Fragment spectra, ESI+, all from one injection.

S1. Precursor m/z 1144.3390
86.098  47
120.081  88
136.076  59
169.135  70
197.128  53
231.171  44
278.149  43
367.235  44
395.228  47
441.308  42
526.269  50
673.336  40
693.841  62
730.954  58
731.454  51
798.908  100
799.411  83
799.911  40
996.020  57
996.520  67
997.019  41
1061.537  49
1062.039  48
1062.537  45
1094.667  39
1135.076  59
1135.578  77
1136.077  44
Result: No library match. No confident formula. Low-mass fragments fit 169.135 C9H17N2O+, 136.076 C8H10NO+, 120.081 C8H10N+. Commonly read as 136.076 (tyrosine immonium), 120.081 (phenylalanine immonium), though other structures fit. Retention time: 313 s.

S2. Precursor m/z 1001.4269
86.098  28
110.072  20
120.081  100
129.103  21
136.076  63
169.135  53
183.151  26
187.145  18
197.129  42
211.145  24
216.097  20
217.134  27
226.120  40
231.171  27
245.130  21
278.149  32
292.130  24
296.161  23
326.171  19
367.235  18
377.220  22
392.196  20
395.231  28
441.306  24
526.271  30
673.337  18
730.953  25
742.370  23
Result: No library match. No confident formula. Low-mass fragments fit 120.081 C8H10N+, 86.098 C5H12N+. Commonly read as 120.081 (phenylalanine immonium), 86.098 (leucine or isoleucine immonium), though other structures fit. Retention time: 314 s.

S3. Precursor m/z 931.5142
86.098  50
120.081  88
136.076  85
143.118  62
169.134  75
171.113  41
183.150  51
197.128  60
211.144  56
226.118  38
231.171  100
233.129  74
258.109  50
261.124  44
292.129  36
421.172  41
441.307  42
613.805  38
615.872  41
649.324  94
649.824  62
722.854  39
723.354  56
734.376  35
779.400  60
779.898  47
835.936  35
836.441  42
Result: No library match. No confident formula. Low-mass fragments fit 120.081 C8H10N+. Commonly read as 120.081 (phenylalanine immonium), though other structures fit. Retention time: 316 s.

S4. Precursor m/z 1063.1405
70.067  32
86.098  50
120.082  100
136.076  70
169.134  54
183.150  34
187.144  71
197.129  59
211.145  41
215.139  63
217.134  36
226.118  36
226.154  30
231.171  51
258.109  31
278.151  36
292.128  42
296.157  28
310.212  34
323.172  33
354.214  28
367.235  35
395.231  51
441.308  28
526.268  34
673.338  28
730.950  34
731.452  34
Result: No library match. No confident formula. Low-mass fragments fit 120.082 C8H10N+. Commonly read as 120.082 (phenylalanine immonium), though other structures fit. Retention time: 324 s.

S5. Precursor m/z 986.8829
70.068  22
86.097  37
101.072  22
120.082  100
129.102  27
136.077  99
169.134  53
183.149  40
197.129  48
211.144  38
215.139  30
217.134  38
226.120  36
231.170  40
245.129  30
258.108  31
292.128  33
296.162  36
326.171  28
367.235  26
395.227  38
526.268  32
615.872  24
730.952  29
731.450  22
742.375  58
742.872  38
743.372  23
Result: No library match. No confident formula. Low-mass fragments fit 136.077 C8H10NO+, 120.082 C8H10N+, 86.097 C5H12N+. Commonly read as 136.077 (tyrosine immonium), 120.082 (phenylalanine immonium), 86.097 (leucine or isoleucine immonium), though other structures fit. Retention time: 325 s.

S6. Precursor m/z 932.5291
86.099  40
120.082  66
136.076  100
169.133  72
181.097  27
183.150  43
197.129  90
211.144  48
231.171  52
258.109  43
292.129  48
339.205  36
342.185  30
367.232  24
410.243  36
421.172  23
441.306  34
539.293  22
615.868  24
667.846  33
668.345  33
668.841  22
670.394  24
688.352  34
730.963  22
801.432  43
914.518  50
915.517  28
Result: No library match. No confident formula. Losses from the precursor: H2O to 914.518. Low-mass fragments fit 136.076 C8H10NO+, 120.082 C8H10N+. Commonly read as 136.076 (tyrosine immonium), 120.082 (phenylalanine immonium), though other structures fit. Retention time: 328 s.

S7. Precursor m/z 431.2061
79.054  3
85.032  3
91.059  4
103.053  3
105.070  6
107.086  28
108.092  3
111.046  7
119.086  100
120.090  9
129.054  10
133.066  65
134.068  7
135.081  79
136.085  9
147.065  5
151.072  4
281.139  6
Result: Ion formula probably C24H31O7+. Retention time: 375 s.
Assigned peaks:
  105.070 = C8H9+
  107.086 = C8H11+
  119.086 = C9H11+
  129.054 = C6H9O3+
  133.066 = C9H9O+
  135.081 = C9H11O+
  147.065 = C6H11O4+
  281.139 = C15H21O5+

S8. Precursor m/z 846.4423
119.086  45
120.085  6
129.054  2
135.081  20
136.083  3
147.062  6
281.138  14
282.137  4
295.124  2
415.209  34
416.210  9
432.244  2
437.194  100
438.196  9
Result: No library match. No confident formula. Low-mass fragments fit 135.081 C9H11O+, 119.086 C9H11+. Retention time: 377 s.

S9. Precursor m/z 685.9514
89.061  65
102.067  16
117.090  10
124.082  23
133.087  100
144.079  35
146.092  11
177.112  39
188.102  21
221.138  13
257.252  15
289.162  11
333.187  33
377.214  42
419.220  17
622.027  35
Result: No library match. No confident formula. Low-mass fragments fit 146.092 C5H12N3O2+, 133.087 C6H13O3+, 89.061 C4H9O2+. Commonly read as 133.087 (polyethylene glycol unit), 89.061 (polyethylene glycol unit), though other structures fit. Retention time: 456 s.

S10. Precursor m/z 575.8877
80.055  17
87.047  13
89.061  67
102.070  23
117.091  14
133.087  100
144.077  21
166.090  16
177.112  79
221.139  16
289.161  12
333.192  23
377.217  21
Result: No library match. No confident formula. Low-mass fragments fit 144.077 C5H10N3O2+, 133.087 C6H13O3+. Commonly read as 133.087 (polyethylene glycol unit), though other structures fit. Retention time: 460 s.

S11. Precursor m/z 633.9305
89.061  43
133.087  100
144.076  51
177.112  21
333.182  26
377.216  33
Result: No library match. No confident formula. Low-mass fragments fit 133.087 C6H13O3+, 89.061 C4H9O2+. Commonly read as 133.087 (polyethylene glycol unit), 89.061 (polyethylene glycol unit), though other structures fit. Retention time: 495 s.

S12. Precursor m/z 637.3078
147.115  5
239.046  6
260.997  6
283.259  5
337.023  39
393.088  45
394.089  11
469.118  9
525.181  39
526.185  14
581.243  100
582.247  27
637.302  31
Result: Ion formula probably C33H51O8P2+. Retention time: 525 s.
Assigned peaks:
  393.088 = C15H23O8P2+
  469.118 = C21H27O8P2+
  525.181 = C25H35O8P2+
  581.243 = C29H43O8P2+
  637.302 = C33H51O8P2+ (precursor)
Possible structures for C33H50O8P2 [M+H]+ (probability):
  CC(C)(C)c1ccc(OP2(=O)OCC3(CO2)COP(=O)(Oc2ccc(C(C)(C)C)cc2C(C)(C)C)OC3)c(C(C)(C)C)c1 (47%)
  other (53%)

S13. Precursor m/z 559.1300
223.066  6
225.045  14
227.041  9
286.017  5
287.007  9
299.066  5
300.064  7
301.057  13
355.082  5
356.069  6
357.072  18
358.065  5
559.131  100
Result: Reads as siloxane background ion. A better scan would help confirm this. Retention time: 535 s.

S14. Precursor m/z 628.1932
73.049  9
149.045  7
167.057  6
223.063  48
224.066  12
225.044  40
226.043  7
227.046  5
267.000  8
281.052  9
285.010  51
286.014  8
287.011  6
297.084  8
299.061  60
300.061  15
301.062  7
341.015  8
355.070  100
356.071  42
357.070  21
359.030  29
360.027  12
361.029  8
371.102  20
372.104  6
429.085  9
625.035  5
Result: Reads as siloxane background ion. Retention time: 569 s.

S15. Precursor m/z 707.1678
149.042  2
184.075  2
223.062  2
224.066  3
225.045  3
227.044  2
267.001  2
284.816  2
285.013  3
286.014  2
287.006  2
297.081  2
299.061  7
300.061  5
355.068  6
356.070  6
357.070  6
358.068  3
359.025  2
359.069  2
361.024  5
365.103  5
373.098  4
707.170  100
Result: Reads as siloxane background ion. A better scan would help confirm this. Retention time: 599 s.

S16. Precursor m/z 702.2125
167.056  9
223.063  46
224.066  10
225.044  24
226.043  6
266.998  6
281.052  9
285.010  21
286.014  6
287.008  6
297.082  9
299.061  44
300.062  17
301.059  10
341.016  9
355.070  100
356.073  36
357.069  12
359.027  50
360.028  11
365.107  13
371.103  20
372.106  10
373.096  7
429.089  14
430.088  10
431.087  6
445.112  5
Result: Reads as siloxane background ion. Retention time: 600 s.

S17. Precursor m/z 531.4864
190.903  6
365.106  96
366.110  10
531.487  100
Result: Ion formula C32H64N2NaO2+; adduct and structure open. Another ion of the same compound would help confirm this. Much of the strong signal is not assigned to this ion. Retention time: 670 s.

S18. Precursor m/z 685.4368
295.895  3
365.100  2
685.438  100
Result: Ion formula probably C42H63NaO4P+. Another ion of the same compound would help confirm this. Retention time: 706 s.

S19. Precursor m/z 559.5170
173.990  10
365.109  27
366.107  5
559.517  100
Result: Ion formula C34H68N2NaO2+; adduct and structure open. Another ion of the same compound would help confirm this. Retention time: 712 s.

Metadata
Source given for the study: food metagenome
Instrument: maXis
Material: food and beverage
Method: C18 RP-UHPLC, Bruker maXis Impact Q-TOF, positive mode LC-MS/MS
Extract: ethanol
Study: Global Foodomics dataset 3500
